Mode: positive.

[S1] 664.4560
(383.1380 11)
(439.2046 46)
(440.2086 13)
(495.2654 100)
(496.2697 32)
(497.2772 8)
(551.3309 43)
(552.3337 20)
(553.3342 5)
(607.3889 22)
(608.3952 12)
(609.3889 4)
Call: [M+H]+ of C42H63O4P; best candidate, uncertain: Tris(2,4-di-tert-butylphenyl)phosphate, CC(C)(C)c1ccc(OP(=O)(Oc2ccc(C(C)(C)C)cc2C(C)(C)C)Oc2ccc(C(C)(C)C)cc2C(C)(C)C)c(C(C)(C)C)c1. What was isolated is the M+1 isotope of that ion. Confidence 0.58. Elutes at 871 s.

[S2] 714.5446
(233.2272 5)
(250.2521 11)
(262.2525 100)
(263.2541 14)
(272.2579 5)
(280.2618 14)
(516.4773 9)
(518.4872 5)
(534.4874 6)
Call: C40H76NO9+; most likely C40H75NO9 as [M+H]+. No structure assigned. Confidence 0.99. Elutes at 746 s.
Peak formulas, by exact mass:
233.2272: C17H29+
250.2521: C17H32N+
262.2525: C18H32N+
272.2579: C16H34NO2+
280.2618: C18H34NO+
516.4773: C34H62NO2+
518.4872: C34H64NO2+
534.4874: C34H64NO3+

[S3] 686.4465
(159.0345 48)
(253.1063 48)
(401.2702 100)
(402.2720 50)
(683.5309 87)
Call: Best ion formula, uncertain: C37H66O9P+. Elutes at 931 s.

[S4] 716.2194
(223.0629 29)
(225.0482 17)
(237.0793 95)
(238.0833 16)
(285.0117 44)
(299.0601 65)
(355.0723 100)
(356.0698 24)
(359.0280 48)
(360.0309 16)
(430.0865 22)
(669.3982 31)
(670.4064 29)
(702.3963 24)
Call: Reads as siloxane background ion. Confidence 0.95. Elutes at 843 s.

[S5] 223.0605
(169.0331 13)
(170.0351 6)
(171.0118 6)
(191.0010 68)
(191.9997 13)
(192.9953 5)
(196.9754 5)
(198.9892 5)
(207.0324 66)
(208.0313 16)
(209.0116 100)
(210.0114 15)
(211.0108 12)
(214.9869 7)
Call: Best ion formula, uncertain: C11H11O5+. Possibly formed in the source. Some main peaks are unassigned, so the spectrum may be mixed. Elutes at 687 s.

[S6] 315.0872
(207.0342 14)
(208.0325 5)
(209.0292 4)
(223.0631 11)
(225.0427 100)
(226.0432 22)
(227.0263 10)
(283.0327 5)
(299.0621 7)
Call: Reads as siloxane background ion. Confidence 0.95. Elutes at 300 s.

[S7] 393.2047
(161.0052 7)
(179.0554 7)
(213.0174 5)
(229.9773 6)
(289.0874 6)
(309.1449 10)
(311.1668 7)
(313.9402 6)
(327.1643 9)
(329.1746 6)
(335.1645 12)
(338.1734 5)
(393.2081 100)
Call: [M+H-H2O]+ of C21H26N6O3; best candidate, uncertain: CC1COCCN1c1cc(C2(O)CC3CCC(C2)O3)c2cnn(-c3ccn[nH]3)c2n1. Elutes at 39 s.

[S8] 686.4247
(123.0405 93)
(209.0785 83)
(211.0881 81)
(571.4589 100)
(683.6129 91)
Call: Best ion formula, uncertain: C44H57NNaO4+. This ion alone may not settle the call. Elutes at 1004 s.

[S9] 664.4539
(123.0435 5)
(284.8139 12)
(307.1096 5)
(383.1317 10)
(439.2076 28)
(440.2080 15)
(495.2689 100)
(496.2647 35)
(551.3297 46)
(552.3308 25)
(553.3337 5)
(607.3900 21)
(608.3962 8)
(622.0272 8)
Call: Best ion formula, uncertain: C42H64O4P+. What was isolated is the M+1 isotope of that ion. Confidence 0.52. Elutes at 793 s.

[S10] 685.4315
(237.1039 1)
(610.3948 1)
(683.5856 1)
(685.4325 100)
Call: Best ion formula, uncertain: C42H63NaO4P+. This ion alone may not settle the call. Elutes at 965 s.

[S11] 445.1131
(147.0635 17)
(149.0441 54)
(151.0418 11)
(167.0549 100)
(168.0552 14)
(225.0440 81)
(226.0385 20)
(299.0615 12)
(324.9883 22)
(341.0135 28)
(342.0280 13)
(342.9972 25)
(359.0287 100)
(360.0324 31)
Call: Reads as siloxane background ion. Confidence 0.95. Elutes at 687 s.

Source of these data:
Instrument: maXis
This injection: run type: blank
Study: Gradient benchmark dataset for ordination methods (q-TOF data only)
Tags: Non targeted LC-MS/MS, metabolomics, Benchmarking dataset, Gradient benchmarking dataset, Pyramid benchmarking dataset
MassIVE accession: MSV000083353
